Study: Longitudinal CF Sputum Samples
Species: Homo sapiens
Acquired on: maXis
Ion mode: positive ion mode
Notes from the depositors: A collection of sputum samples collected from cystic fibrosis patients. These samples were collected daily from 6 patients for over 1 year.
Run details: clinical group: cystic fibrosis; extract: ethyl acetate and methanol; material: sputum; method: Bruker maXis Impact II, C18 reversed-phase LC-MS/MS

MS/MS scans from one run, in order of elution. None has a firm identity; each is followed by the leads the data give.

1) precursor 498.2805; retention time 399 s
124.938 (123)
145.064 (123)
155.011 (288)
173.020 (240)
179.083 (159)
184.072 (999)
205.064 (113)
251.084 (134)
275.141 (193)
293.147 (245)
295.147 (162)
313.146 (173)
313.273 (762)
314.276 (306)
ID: Fragment formulas: 313.273 C19H37O3+, 205.064 C15H9O+, 184.072 C5H15NO4P+, 179.083 C7H16O3P+, 173.020 C3H10O6P+, 145.064 C10H9O+. A weak lead: LPS 16:0, C22H44NO9P, [M+H]+. (p = 0.56)

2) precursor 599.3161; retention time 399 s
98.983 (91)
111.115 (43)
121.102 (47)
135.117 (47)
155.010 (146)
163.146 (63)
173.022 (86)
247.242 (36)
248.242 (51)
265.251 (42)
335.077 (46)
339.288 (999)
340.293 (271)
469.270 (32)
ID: A weak lead: LPI 18:1, C27H51O12P, [M+H]+. A better scan would help confirm this. (p = 0.69)

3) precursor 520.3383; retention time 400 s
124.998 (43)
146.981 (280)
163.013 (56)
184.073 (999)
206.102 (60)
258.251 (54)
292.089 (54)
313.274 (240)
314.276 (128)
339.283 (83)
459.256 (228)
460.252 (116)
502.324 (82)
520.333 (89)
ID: Likely the lipid LPC 18:2 (C26H50NO7P, [M+H]+). (p = 0.74)

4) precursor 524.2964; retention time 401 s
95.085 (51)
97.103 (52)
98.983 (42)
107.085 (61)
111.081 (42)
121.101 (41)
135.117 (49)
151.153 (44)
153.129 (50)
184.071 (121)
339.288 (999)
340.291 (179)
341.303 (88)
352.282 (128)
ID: Ion formula C24H47NO9P+; adduct and structure open. Class: Glycerophospholipids. A better scan would help confirm this. (p = 0.98)

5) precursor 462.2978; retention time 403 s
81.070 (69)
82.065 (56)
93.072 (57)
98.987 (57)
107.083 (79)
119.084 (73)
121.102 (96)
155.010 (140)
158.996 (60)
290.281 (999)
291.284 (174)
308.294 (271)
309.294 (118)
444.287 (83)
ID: Ion formula C23H45NO6P+; adduct and structure open. A better scan would help confirm this.

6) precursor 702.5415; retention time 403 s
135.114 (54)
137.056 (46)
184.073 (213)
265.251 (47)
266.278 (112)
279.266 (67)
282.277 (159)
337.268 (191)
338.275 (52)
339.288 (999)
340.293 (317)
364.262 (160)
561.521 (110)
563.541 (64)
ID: Ion formula C39H77NO7P+; adduct and structure open. Class: Glycerophospholipids. A better scan would help confirm this. (p = 0.94)

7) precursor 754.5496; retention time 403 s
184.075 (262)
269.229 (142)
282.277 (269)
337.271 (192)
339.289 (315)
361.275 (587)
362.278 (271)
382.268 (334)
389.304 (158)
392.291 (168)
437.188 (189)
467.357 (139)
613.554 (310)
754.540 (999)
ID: Not annotated.

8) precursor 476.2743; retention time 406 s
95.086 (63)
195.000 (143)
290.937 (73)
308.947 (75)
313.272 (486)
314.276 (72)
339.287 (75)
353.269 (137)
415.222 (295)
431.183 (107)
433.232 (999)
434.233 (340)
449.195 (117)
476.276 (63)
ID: A weak lead: LPE 16:0, C21H44NO7P, [M+Na]+. (p = 0.56)

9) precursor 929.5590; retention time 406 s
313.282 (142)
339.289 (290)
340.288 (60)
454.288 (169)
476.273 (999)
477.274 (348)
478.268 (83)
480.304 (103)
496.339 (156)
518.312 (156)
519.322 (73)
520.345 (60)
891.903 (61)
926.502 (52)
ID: A weak lead: LPE 16:0, C21H44NO7P, [2M+Na]+. Another ion of the same compound would help confirm this. (p = 0.58)

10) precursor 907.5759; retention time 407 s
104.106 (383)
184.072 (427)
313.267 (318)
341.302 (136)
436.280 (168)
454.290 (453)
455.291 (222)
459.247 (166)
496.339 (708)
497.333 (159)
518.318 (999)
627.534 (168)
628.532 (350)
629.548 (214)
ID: Ion formula probably C42H89N2O14P2+. A better scan would help confirm this. (p = 0.79)

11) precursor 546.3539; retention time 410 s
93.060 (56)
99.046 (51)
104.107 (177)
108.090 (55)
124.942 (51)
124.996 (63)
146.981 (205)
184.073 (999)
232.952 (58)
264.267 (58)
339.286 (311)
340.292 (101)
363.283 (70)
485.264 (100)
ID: Likely formula C28H52NO7P ([M+H]+, ion C28H53NO7P+). Class: Glycerophospholipids. (p = 0.81)

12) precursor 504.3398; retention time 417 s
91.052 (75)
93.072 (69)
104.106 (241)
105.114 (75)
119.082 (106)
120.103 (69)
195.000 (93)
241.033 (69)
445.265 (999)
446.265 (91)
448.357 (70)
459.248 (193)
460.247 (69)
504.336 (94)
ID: Ion formula probably C24H52NNaO6P+.

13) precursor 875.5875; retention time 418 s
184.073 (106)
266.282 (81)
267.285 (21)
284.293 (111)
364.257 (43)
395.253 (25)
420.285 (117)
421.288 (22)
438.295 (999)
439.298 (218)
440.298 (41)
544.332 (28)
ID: Ion formula probably C42H89N2O12P2+. Another ion of the same compound would help confirm this. (p = 0.59)

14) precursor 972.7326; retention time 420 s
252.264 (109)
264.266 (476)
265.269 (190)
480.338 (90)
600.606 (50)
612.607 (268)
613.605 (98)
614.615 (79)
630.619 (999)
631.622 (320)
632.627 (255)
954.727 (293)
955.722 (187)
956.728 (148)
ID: Ion formula C54H102NO13+; adduct and structure open. A better scan would help confirm this.

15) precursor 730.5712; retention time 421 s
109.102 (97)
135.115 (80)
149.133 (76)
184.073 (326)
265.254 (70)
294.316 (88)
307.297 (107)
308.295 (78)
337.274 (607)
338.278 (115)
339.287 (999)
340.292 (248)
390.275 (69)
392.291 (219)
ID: Ion formula C41H81NO7P+; adduct and structure open. A better scan would help confirm this.

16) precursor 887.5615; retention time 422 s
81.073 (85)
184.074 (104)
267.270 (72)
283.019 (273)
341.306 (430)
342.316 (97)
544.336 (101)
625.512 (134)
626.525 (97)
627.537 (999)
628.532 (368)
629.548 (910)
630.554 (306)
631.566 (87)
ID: Ion formula probably C47H84O13P+. Class: Glycerophospholipids. A better scan would help confirm this. (p = 0.83)

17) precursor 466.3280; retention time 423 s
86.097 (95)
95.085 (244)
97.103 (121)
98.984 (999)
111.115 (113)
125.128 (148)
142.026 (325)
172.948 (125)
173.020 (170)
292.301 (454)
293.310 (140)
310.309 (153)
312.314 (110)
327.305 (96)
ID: Main product ions: 142.026 C2H9NO4P+, 98.984 H4O4P+, 95.085 C7H11+. Likely formula C23H48NO6P ([M+H]+, ion C23H49NO6P+). (p = 0.77)

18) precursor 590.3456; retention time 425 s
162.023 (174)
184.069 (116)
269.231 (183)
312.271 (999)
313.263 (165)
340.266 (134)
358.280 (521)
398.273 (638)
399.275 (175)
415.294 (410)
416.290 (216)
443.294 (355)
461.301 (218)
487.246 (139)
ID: Main product ions: 443.294 C23H43N2O4S+, 415.294 C25H39N2O3+, 312.271 C19H38NS+. Likely formula C28H51N3O8S ([M+H]+, ion C28H52N3O8S+). (p = 0.89)

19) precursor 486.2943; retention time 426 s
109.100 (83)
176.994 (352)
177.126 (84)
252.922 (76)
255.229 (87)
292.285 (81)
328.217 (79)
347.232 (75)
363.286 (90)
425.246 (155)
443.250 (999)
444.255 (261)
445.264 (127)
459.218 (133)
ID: Assigned ions: 363.286 C21H40NaO3+, 177.126 C12H17O+, 109.100 C8H13+. Ion formula C23H46NNaO6P+; adduct and structure open.

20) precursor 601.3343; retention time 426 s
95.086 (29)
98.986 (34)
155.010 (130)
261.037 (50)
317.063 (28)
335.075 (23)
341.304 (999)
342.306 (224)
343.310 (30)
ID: Fragment formulas: 341.304 C21H41O3+, 261.037 C6H14O9P+, 155.010 C3H8O5P+. A weak lead: LPI 18:0, C27H53O12P, [M+H]+. (p = 0.70)

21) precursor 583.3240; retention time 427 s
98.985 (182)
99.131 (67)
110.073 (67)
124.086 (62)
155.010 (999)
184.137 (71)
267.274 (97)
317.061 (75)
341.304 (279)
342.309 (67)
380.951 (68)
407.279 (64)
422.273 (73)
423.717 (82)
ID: Ion formula probably C27H52O11P+. A better scan would help confirm this. (p = 0.76)

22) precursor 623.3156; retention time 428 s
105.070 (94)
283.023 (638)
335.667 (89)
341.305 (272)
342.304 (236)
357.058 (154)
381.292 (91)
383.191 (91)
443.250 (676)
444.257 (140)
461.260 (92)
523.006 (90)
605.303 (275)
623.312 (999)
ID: Losses from the precursor: H2O to 605.303. Fragment formulas: 605.303 C27H51NaO11P+, 357.058 C11H18O11P+, 341.305 C21H41O3+, 105.070 C8H9+. Ion formula probably C27H53NaO12P+.

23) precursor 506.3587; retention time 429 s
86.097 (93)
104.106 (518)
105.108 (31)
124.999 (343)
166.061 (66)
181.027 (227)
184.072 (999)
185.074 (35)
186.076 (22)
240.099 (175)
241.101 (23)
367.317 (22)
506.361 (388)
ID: A weak lead: LPC O-18:2, C26H52NO6P, [M+H]+. (p = 0.51)

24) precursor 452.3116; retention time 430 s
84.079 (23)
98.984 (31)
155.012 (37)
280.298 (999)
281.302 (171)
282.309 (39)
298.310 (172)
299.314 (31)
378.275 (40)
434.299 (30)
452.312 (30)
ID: A weak lead: LPE O-17:1, C22H46NO6P, [M+H]+. (p = 0.63)

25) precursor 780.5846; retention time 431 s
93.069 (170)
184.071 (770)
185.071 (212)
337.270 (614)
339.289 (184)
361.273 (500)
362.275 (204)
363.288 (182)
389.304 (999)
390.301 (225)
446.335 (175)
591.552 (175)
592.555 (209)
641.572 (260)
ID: Ion formula probably C45H83NO7P+. A better scan would help confirm this.

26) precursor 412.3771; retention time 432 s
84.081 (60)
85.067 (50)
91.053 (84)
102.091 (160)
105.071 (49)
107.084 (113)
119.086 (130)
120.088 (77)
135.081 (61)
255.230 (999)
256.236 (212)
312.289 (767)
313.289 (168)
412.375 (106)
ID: Ion formula probably C25H50NO3+. A better scan would help confirm this. (p = 0.84)

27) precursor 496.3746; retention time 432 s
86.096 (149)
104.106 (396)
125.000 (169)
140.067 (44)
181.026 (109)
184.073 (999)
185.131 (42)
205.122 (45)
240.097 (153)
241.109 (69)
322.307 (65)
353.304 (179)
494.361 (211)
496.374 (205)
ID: Assigned ions: 353.304 C22H41O3+, 184.073 C5H15NO4P+, 181.026 C5H10O5P+, 125.000 C2H6O4P+, 104.106 C5H14NO+, 86.096 C5H12N+. Likely the lipid LPC O-17:0 (C25H54NO6P, [M+H]+). (p = 0.72)

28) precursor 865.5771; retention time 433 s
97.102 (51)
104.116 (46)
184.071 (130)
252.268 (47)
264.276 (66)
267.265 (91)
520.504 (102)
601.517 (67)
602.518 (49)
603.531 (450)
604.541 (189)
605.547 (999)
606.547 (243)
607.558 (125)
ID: Assigned ions: 605.547 C39H73O4+, 603.531 C39H71O4+, 601.517 C39H69O4+, 97.102 C7H13+. Likely formula C45H85O13P ([M+H]+, ion C45H86O13P+). Class: Glycerophospholipids. (p = 0.78)

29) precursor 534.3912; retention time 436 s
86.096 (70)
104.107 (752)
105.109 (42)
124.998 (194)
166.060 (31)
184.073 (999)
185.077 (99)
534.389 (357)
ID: Peaks explained: 184.073 C5H15NO4P+, 124.998 C2H6O4P+, 104.107 C5H14NO+. Likely formula C28H56NO6P ([M+H]+, ion C28H57NO6P+). Class: Glycerophospholipids. (p = 0.96)
